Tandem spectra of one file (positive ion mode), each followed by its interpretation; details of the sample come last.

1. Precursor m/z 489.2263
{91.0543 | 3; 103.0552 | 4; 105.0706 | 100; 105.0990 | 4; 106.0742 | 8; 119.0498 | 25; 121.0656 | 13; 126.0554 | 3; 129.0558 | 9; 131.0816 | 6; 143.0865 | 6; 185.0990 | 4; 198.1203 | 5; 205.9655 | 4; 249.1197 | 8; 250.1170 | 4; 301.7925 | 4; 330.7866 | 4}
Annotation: Best ion formula, uncertain: C30H33O6+. This ion alone may not settle the call. Estimated probability 0.83. RT 7.5 min.
Fragment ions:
m/z 121.0656 C8H9O+
m/z 119.0498 C8H7O+
m/z 105.0706 C8H9+

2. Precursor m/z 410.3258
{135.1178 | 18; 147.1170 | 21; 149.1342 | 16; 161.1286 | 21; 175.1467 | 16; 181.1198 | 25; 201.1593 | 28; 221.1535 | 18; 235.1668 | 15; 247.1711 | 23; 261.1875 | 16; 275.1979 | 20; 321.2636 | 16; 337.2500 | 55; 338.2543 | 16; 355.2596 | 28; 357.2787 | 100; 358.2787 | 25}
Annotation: Ion formula C24H44NO4+; adduct and structure open. A better scan would help confirm this. Much of the strong signal is not assigned to this ion. RT 6.0 min.

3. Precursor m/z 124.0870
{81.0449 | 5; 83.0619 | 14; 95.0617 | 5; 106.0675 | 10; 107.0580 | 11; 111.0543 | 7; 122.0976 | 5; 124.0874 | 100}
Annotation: Ion formula C6H10N3+; adduct and structure open. A better scan would help confirm this. RT 12.1 min.

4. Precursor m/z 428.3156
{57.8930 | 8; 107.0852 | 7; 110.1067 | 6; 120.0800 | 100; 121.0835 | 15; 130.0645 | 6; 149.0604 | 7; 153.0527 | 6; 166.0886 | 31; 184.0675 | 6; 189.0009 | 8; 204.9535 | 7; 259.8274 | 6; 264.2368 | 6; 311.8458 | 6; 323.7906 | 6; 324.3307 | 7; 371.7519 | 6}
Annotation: A weak lead: FA 18:2 amide of phenylalanine, C27H41NO3, [M+H]+. Estimated probability 0.50. RT 7.9 min.
Fragment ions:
m/z 149.0604 C9H9O2+
m/z 130.0645 C9H8N+
m/z 120.0800 C8H10N+
m/z 107.0852 C8H11+

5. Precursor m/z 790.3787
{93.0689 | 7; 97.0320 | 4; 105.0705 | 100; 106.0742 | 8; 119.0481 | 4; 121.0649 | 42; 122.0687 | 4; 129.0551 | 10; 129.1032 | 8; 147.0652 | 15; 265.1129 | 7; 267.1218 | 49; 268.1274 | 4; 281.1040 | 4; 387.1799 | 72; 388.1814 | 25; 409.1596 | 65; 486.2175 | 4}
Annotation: Best ion formula, uncertain: C44H56NO12+. This ion alone may not settle the call. Estimated probability 0.69. RT 5.3 min.
Fragment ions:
m/z 409.1596 C31H21O+
m/z 387.1799 C22H27O6+
m/z 267.1218 C14H19O5+
m/z 147.0652 C6H11O4+
m/z 129.0551 C6H9O3+
m/z 121.0649 C8H9O+
m/z 105.0705 C8H9+
m/z 93.0689 C7H9+

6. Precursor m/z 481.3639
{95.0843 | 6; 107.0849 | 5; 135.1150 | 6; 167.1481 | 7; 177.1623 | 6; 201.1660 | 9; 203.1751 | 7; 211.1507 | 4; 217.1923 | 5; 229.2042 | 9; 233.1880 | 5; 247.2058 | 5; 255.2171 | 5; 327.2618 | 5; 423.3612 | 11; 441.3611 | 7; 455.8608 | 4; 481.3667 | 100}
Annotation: Ion formula C30H50NaO3+; adduct and structure open. A better scan would help confirm this. RT 7.3 min.

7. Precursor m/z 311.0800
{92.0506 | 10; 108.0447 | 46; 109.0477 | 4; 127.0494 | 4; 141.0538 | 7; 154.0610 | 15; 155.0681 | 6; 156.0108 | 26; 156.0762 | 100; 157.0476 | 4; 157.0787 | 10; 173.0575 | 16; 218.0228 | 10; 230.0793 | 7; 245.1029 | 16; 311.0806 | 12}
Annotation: Likely Sulfadimethoxine, COc1cc(NS(=O)(=O)c2ccc(N)cc2)nc(OC)n1 (C12H14N4O4S, [M+H]+). Class: Benzene and substituted derivatives. Estimated probability 0.78. RT 3.8 min.
Fragment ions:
m/z 311.0806 C12H15N4O4S+ (precursor)
m/z 245.1029 C12H13N4O2+ (loss of H2O2S)
m/z 218.0228 C6H8N3O4S+ from *S(=O)(=O)Nc1cc(OC)nc(OC)n1
m/z 173.0575 C9H7N3O+•
m/z 156.0762 C6H10N3O2+ from *Nc1cc(OC)nc(OC)n1
m/z 156.0108 C6H6NO2S+ from *S(=O)(=O)c1ccc(N)cc1
m/z 154.0610 C6H8N3O2+ from *Nc1cc(OC)nc(OC)n1
m/z 141.0538 C7H9O3+ (loss of C5H6N4OS)
m/z 127.0494 C5H7N2O2+ (loss of C7H8N2O2S)
m/z 108.0447 C6H6NO+
Possible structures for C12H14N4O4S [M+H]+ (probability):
Sulfadimethoxine, COc1cc(NS(=O)(=O)c2ccc(N)cc2)nc(OC)n1 78%
sulphamoprine, COc1cc(OC)nc(NS(=O)(=O)c2ccc(N)cc2)n1 9%
Sulfadoxine, COc1ncnc(NS(=O)(=O)c2ccc(N)cc2)c1OC 5%
other 8%

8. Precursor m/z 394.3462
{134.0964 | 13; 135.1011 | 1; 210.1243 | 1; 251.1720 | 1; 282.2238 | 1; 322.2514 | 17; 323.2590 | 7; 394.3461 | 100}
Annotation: [M+H]+ of C28H43N; best candidate, uncertain: DODPA, CC(C)(C)CC(C)(C)c1ccc(Nc2ccc(C(C)(C)CC(C)(C)C)cc2)cc1. Class: Benzene and substituted derivatives. Estimated probability 0.69. RT 9.7 min.
Fragment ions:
m/z 394.3461 C28H44N+ (precursor)
m/z 323.2590 C23H33N+•
m/z 322.2514 C23H32N+ (loss of C5H12)
m/z 134.0964 C9H12N+
Possible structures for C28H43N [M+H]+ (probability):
DODPA, CC(C)(C)CC(C)(C)c1ccc(Nc2ccc(C(C)(C)CC(C)(C)C)cc2)cc1 69%
CCCCCC(C)(C)c1ccc(Nc2ccc(C(C)(C)CCCCC)cc2)cc1 12%
CCC(C)(C)C(C)(C)c1ccc(Nc2ccc(C(C)(C)C(C)(C)CC)cc2)cc1 4%
other 15%

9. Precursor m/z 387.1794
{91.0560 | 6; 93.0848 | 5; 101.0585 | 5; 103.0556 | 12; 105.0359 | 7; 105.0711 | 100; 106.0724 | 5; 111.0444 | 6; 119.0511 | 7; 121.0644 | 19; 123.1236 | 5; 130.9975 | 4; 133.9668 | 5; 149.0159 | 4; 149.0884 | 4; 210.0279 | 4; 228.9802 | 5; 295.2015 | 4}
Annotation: Ion formula C22H27O6+; adduct and structure open. A better scan would help confirm this. RT 5.2 min.

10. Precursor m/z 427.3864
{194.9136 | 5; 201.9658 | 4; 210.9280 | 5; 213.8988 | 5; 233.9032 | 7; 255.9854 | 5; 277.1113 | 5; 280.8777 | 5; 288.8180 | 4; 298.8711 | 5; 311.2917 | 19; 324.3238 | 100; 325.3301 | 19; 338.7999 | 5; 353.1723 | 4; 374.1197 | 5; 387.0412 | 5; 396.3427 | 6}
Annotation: Ion formula C25H51N2O3+; adduct and structure open. A better scan would help confirm this. RT 7.2 min.

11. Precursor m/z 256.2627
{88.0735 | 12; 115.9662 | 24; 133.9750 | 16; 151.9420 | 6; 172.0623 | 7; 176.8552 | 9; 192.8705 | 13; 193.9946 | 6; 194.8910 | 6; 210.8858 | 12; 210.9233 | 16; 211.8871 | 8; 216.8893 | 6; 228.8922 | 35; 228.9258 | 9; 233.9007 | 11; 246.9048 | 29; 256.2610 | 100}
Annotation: Formula: undetermined. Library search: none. RT 7.7 min.

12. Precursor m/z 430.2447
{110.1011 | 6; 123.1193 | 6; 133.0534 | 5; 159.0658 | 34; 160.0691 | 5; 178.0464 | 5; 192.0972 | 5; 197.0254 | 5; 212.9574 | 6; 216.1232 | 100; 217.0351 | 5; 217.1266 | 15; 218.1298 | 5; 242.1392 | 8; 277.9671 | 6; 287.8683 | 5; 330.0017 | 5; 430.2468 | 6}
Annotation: Best ion formula, uncertain: C21H36NO8+. A better scan would help confirm this. Estimated probability 0.72. RT 3.4 min.
Fragment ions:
m/z 430.2468 C21H36NO8+ (precursor)
m/z 242.1392 C12H20NO4+ (loss of C9H16O4)
m/z 217.0351 C8H9O7+
m/z 216.1232 C10H18NO4+
m/z 159.0658 C7H11O4+

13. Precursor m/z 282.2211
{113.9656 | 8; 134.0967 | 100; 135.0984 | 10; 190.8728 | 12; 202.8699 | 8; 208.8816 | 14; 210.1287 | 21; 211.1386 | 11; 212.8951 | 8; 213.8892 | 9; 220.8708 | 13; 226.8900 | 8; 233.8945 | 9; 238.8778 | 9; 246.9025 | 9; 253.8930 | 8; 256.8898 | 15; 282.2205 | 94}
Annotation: Likely formula C20H27N ([M+H]+, ion C20H28N+). Estimated probability 0.83. RT 8.2 min.
Fragment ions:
m/z 282.2205 C20H28N+ (precursor)
m/z 134.0967 C9H12N+ (loss of C11H16)
Possible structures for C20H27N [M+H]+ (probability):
DBDPA, CC(C)(C)c1ccc(Nc2ccc(C(C)(C)C)cc2)cc1 45%
N-phenyl-4-(2,4,4-trimethylpentan-2-yl)aniline, CC(C)(C)CC(C)(C)c1ccc(Nc2ccccc2)cc1 27%
other 28%

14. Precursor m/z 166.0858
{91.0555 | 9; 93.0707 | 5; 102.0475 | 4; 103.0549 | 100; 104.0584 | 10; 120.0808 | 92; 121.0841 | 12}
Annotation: Likely Phenylalanine, NC(Cc1ccccc1)C(=O)O (C9H11NO2, [M+H]+). Class: Carboxylic acids and derivatives. A better scan would help confirm this. Estimated probability 0.89. RT 0.5 min.
Fragment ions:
m/z 120.0808 C8H10N+ phenylalanine immonium
m/z 103.0549 C8H7+ (loss of CH5NO2)
m/z 93.0707 C7H9+ from *Cc1ccccc1
Possible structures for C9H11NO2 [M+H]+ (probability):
Phenylalanine, NC(Cc1ccccc1)C(=O)O 89%
other 11%

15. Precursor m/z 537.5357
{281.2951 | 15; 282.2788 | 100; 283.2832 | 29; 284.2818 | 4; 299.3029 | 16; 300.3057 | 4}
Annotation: Likely formula C34H68N2O2 ([M+H]+, ion C34H69N2O2+). A better scan would help confirm this. Estimated probability 0.93. RT 11.2 min.
Fragment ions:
m/z 282.2788 C18H36NO+
m/z 281.2951 C18H37N2+
Possible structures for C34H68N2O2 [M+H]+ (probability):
N-[2-(hexadecanoylamino)ethyl]hexadecanamide, CCCCCCCCCCCCCCCC(=O)NCCNC(=O)CCCCCCCCCCCCCCC 45%
other 55%

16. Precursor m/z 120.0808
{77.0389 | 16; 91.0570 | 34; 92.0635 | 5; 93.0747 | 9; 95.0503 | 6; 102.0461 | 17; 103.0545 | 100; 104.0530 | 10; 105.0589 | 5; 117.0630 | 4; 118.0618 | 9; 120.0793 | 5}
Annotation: Ion formula C8H10N+; adduct and structure open. A better scan would help confirm this. Estimated probability 0.98. RT 0.5 min.
Fragment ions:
m/z 120.0793 C8H10N+ (precursor)
m/z 103.0545 C8H7+ (loss of NH3)
m/z 102.0461 C8H6+•
m/z 77.0389 C6H5+ (loss of C2H5N)

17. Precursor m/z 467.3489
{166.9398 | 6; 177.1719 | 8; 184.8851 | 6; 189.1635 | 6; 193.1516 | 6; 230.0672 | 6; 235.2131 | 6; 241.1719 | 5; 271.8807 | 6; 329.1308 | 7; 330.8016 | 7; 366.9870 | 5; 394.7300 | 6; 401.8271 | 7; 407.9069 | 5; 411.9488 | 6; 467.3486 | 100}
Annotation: Best ion formula, uncertain: C29H48NaO3+. This ion alone may not settle the call. RT 7.3 min.

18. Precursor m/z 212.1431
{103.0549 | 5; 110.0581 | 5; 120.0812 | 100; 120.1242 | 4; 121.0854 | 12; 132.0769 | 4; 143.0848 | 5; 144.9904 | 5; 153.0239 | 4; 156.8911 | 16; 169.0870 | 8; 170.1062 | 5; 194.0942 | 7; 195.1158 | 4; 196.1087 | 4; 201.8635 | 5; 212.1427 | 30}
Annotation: Likely formula C15H17N ([M+H]+, ion C15H18N+). Estimated probability 0.90. RT 6.9 min.
Fragment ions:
m/z 212.1427 C15H18N+ (precursor)
m/z 195.1158 C15H15+ (loss of NH3)
m/z 143.0848 C11H11+ (loss of C4H7N)
m/z 120.0812 C8H10N+ (loss of C7H8)
m/z 103.0549 C8H7+ (loss of C7H11N)

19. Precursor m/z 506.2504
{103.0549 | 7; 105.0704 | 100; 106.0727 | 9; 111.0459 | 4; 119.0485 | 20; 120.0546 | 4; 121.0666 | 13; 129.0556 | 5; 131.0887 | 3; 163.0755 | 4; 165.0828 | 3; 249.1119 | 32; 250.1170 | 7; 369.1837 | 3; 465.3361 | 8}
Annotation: [M+NH4]+ of C30H32O6; a weak lead is Cc1ccc(C2OCC(C3OC(c4ccc(C)cc4)OC4COC(c5ccc(C)cc5)OC43)O2)cc1 or something close to it. Estimated probability 0.51. RT 7.5 min.
Fragment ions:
m/z 249.1119 C14H17O4+
m/z 119.0485 C8H7O+
m/z 105.0704 C8H9+
m/z 103.0549 C8H7+
Possible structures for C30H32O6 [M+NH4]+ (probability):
Cc1ccc(C2OCC(C3OC(c4ccc(C)cc4)OC4COC(c5ccc(C)cc5)OC43)O2)cc1 19%
other 81%

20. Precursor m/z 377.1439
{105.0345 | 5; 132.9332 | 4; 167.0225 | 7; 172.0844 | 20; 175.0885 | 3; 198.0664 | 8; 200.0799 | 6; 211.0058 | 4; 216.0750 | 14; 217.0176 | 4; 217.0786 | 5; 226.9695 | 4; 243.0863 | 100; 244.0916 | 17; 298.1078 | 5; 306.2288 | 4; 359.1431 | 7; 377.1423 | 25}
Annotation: [M+H]+ of C17H20N4O6; best candidate, uncertain: Riboflavin, Cc1cc2nc3c(=O)[nH]c(=O)nc-3n(CC(O)C(O)C(O)CO)c2cc1C. Class: Pteridines and derivatives. A better scan would help confirm this. Estimated probability 0.54. RT 2.8 min.
Fragment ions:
m/z 377.1423 C17H21N4O6+ (precursor)
m/z 198.0664 C11H8N3O+ (loss of C6H13NO5)
Possible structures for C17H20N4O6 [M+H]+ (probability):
Riboflavin, Cc1cc2nc3c(=O)[nH]c(=O)nc-3n(CC(O)C(O)C(O)CO)c2cc1C 54%
Cc1ccc2c(nc3c(=O)[nH]c(=O)nc-3n2CC(O)C(O)C(O)CO)c1C 6%
other 40%

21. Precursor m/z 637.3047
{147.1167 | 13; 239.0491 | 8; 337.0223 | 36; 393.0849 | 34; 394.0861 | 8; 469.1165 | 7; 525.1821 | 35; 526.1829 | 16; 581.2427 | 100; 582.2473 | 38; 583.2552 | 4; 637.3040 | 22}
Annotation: Best ion formula, uncertain: C33H51O8P2+. Estimated probability 0.58. RT 8.1 min.
Fragment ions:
m/z 637.3040 C33H51O8P2+ (precursor)
m/z 583.2552 C29H45O8P2+ (loss of C4H6)
m/z 581.2427 C29H43O8P2+ (loss of C4H8)
m/z 525.1821 C25H35O8P2+ (loss of C8H16)
m/z 469.1165 C21H27O8P2+ (loss of C12H24)
m/z 393.0849 C15H23O8P2+
m/z 337.0223 C11H15O8P2+
m/z 147.1167 C11H15+
Possible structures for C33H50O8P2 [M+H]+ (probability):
CC(C)(C)c1ccc(OP2(=O)OCC3(CO2)COP(=O)(Oc2ccc(C(C)(C)C)cc2C(C)(C)C)OC3)c(C(C)(C)C)c1 47%
other 53%

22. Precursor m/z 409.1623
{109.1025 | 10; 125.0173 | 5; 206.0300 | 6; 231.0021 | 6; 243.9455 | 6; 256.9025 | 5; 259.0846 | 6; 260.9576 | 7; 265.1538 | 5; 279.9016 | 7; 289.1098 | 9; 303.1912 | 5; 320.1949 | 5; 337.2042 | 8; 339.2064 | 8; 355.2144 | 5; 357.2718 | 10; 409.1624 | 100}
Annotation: Best ion formula, uncertain: C22H26NaO6+. A better scan would help confirm this. RT 5.2 min.

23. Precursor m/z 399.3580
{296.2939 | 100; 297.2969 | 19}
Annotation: Likely pendecamaine, CCCCCCCCCCCCCCCC(=O)NCCC[N+](C)(C)CC(=O)[O-] or a close isomer (C23H46N2O3, [M+H]+). Class: Carboxylic acids and derivatives. Estimated probability 0.80. RT 6.5 min.
Fragment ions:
m/z 296.2939 C19H38NO+ (loss of C4H9NO2)
Possible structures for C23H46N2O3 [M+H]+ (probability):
pendecamaine, CCCCCCCCCCCCCCCC(=O)NCCC[N+](C)(C)CC(=O)[O-] 80%
other 20%

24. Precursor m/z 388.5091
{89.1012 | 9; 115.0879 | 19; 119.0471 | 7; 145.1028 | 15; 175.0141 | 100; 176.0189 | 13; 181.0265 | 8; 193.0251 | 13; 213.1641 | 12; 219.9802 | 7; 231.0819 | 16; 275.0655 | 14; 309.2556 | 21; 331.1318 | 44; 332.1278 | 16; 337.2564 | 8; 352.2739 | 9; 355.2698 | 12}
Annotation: Formula: undetermined. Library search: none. RT 5.7 min.

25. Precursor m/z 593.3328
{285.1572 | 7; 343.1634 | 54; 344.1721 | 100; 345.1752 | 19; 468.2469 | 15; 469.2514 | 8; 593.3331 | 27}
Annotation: Likely formula C33H44N4O6 ([M+H]+, ion C33H45N4O6+). Class: Tetrapyrroles and derivatives. Estimated probability 0.72. RT 4.1 min.
Fragment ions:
m/z 593.3331 C33H45N4O6+ (precursor)
m/z 468.2469 C26H34N3O5+ (loss of C7H11NO)
m/z 344.1721 C19H24N2O4+•
m/z 343.1634 C19H23N2O4+
Possible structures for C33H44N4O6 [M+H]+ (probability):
CCC1=C(C)C(Cc2[nH]c(C=C3N=C(CC4NC(=O)C(C)C4CC)C(C)=C3CCC(=O)O)c(CCC(=O)O)c2C)NC1=O (in silico) 16%
other 84%

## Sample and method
Acquired on: impact
Run details: method: C18 RP-UHPLC, Bruker Maxis Impact, positive ESI; run type: blank
Project: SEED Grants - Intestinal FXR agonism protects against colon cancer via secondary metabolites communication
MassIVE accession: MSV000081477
